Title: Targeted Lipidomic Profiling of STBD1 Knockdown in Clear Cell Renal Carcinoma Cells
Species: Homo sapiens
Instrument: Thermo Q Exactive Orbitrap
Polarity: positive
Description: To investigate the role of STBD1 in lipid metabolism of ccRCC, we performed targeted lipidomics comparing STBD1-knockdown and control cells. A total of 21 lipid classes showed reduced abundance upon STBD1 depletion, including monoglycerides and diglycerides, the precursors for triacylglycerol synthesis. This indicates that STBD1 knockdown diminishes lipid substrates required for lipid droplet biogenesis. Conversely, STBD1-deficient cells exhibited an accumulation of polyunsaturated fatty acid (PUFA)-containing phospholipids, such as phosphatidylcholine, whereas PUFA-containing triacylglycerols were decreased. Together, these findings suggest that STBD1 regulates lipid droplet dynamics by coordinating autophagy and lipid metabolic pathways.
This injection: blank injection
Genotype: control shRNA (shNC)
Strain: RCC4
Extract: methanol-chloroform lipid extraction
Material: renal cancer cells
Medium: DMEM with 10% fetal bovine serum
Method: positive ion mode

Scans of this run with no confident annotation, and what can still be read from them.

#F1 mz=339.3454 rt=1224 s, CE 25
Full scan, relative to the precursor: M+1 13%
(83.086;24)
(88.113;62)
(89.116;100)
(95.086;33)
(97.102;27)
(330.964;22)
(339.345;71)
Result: Composition C22H44NO+; not identified further. Class: Fatty Acyls. The selected precursor is its M+1 isotope peak. (p = 0.98)

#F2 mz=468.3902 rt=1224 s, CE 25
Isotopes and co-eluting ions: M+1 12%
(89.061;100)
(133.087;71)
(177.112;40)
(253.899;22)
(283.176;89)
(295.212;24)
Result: C24H54NO7+; most likely C24H50O7 as [M+NH4]+. No structure assigned. Class: Organooxygen compounds. (p = 0.88).
Structure candidates for C24H50O7 [M+NH4]+, most likely first: 0.15 Hexaethylene glycol monododecyl ether, CCCCCCCCCCCCOCCOCCOCCOCCOCCOCCO; 0.05 CCCCCCCCCCC(C)OCCOCCOCCOCCOCCOCCO (in silico); 0.04 CCCCCCCC(CCCC)OCCOCCOCCOCCOCCOCCO; 0.76 not listed
Peak formulas, by exact mass: 295.212 C14H31O6+ (loss of C10H23NO); 283.176 C12H27O7+ (loss of C12H27N)

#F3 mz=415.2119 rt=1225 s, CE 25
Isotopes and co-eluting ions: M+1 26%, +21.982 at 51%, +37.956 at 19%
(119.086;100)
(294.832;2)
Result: Tentative composition C24H31O6+. (p = 0.68).
Structure candidates for C24H30O6 [M+H]+, most likely first: 0.30 Dimethyldibenzylidene sorbitol, Cc1ccc(C2OC3COC(c4ccc(C)c(C)c4)OC3C(C(O)CO)O2)cc1C; 0.05 CCc1ccc(C2OC3COC(c4ccc(CC)cc4)OC3C(C(O)CO)O2)cc1; 0.65 not listed
Peak formulas, by exact mass: 119.086 C9H11+

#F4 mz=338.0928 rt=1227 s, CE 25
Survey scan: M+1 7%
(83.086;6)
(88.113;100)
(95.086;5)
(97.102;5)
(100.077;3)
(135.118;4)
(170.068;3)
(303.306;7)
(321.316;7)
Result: By mass alone: 97.102 C7H13+, 95.086 C7H11+, 88.113 C5H14N+, 83.086 C6H11+.

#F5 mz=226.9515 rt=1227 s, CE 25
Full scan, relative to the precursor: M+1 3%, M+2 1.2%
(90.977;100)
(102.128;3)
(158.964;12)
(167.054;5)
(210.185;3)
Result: Reads as salt cluster ion (C3HO4F3Na3+). (p = 0.97)

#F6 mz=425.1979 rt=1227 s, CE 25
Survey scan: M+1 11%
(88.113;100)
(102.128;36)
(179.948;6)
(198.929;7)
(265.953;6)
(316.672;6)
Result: By mass alone: 102.128 C6H16N+, 88.113 C5H14N+. Formula candidates: C26H25N4O2+ (62% of fragment height).

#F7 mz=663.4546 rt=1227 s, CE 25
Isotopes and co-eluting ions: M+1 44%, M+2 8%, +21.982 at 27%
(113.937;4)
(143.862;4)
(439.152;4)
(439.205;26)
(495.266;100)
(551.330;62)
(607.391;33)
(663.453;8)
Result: [M+H]+ of C42H63O4P, probably Tris(2,4-di-tert-butylphenyl)phosphate, CC(C)(C)c1ccc(OP(=O)(Oc2ccc(C(C)(C)C)cc2C(C)(C)C)Oc2ccc(C(C)(C)C)cc2C(C)(C)C)c(C(C)(C)C)c1.

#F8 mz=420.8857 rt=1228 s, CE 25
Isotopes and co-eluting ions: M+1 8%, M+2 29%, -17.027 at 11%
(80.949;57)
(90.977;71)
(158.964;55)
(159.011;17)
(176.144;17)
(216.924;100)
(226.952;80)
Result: Reads as inorganic or metal-containing ion. (p = 0.80)

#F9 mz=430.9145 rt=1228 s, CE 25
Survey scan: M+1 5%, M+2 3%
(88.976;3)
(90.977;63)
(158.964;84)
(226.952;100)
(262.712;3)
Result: Reads as inorganic or metal-containing ion. (p = 0.80)

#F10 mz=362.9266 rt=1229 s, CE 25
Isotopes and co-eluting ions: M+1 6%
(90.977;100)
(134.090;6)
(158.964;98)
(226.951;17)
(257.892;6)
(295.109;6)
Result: Reads as salt cluster ion (C5H5O10Na6+). (p = 0.94)

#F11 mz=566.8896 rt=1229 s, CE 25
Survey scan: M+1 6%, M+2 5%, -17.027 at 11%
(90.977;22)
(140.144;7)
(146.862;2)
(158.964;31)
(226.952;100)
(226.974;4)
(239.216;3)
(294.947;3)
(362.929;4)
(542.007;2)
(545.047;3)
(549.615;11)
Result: Reads as inorganic or metal-containing ion. (p = 0.80)

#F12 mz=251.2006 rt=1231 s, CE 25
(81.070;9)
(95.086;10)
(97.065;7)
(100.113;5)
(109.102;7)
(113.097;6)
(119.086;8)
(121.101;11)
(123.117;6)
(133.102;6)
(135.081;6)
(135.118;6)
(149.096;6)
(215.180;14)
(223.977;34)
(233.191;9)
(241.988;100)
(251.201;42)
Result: Composition C16H27O2+; not identified further.

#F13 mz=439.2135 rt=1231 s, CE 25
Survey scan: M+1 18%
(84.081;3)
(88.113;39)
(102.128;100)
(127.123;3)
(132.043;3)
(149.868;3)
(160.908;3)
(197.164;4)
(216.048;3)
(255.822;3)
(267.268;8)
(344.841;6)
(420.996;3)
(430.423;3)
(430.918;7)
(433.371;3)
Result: By mass alone: 102.128 C6H16N+, 88.113 C5H14N+.

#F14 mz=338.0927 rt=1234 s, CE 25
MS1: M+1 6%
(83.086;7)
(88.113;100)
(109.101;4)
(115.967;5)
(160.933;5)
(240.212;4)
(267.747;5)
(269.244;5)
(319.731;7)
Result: By mass alone: 88.113 C5H14N+, 83.086 C6H11+.

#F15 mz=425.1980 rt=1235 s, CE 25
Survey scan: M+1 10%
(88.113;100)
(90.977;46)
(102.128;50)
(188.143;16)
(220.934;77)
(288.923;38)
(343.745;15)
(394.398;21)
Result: By mass alone: 102.128 C6H16N+, 88.113 C5H14N+.

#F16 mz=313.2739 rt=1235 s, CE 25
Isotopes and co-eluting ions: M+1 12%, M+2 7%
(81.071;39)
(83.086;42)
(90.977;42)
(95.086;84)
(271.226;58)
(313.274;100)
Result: Tentative composition C19H37O3+. This scan alone may not settle the call. (p = 0.90).
Peak formulas, by exact mass: 313.274 C19H37O3+ (precursor); 95.086 C7H11+; 83.086 C6H11+; 81.071 C6H9+

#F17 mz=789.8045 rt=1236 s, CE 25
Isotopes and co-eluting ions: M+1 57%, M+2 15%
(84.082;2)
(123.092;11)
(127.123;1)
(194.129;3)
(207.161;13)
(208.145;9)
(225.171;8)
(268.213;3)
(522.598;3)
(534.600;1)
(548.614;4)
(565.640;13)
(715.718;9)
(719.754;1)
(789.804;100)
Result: By mass alone: 127.123 C7H15N2+, 123.092 C7H11N2+, 84.082 C5H10N+.

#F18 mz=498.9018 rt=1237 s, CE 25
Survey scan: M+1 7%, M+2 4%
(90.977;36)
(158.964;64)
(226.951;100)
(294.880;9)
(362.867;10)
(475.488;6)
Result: Reads as salt cluster ion (C7H3O10F6Na6+). (p = 0.96)

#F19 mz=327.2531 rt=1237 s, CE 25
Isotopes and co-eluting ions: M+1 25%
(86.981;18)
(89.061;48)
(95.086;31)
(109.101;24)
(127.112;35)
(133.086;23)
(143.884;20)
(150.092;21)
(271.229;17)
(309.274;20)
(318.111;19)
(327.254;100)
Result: Tentative composition C19H35O4+. (p = 0.80).
Peak formulas, by exact mass: 327.254 C19H35O4+ (precursor); 271.229 C16H31O3+ (loss of C3H4O); 127.112 C8H15O+; 109.101 C8H13+; 95.086 C7H11+

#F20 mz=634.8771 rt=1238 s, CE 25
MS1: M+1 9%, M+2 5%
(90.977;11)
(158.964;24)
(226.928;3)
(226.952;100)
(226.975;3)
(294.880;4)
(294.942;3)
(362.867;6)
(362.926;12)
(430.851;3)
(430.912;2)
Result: Reads as inorganic or metal-containing ion. (p = 0.80)

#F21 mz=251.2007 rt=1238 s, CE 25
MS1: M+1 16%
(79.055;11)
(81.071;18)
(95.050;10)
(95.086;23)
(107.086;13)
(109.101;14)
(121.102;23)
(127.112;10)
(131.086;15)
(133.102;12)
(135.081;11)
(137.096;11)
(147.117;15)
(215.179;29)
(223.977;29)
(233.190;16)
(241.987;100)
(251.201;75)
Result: Composition C16H27O2+; not identified further. (p = 0.91).
Peak formulas, by exact mass: 251.201 C16H27O2+ (precursor); 147.117 C11H15+ (loss of C5H12O2); 137.096 C9H13O+ (loss of C7H14O); 135.081 C9H11O+ (loss of C7H16O); 133.102 C10H13+ (loss of C6H14O2); 131.086 C10H11+ (loss of C6H16O2); 127.112 C8H15O+ (loss of C8H12O); 121.102 C9H13+ (loss of C7H14O2); 109.101 C8H13+ (loss of C8H14O2); 107.086 C8H11+ (loss of C8H16O2); 95.086 C7H11+ (loss of C9H16O2); 95.050 C6H7O+ (loss of C10H20O); 81.071 C6H9+ (loss of C10H18O2); 79.055 C6H7+ (loss of C10H20O2)

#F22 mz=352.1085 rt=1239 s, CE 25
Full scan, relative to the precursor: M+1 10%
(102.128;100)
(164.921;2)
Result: By mass alone: 102.128 C6H16N+. Formula candidates: C9H22NO13+ (54% of fragment height).

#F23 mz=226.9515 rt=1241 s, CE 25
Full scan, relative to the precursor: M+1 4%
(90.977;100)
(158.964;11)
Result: Reads as salt cluster ion (C3H3O6Na4+). (p = 0.97)

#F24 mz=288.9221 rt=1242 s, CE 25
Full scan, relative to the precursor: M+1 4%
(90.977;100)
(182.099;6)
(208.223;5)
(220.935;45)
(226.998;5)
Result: Reads as inorganic or metal-containing ion. (p = 0.65)

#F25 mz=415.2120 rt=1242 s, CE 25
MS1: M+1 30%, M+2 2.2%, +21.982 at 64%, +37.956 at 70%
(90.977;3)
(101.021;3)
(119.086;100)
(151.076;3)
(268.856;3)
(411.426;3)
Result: Tentative composition C24H31O6+. (p = 0.65).
Structure candidates for C24H30O6 [M+H]+, most likely first: 0.23 Dimethyldibenzylidene sorbitol, Cc1ccc(C2OC3COC(c4ccc(C)c(C)c4)OC3C(C(O)CO)O2)cc1C; 0.06 CCc1ccc(C2OC3COC(c4ccc(CC)cc4)OC3C(C(O)CO)O2)cc1; 0.71 not listed
Peak formulas, by exact mass: 119.086 C9H11+
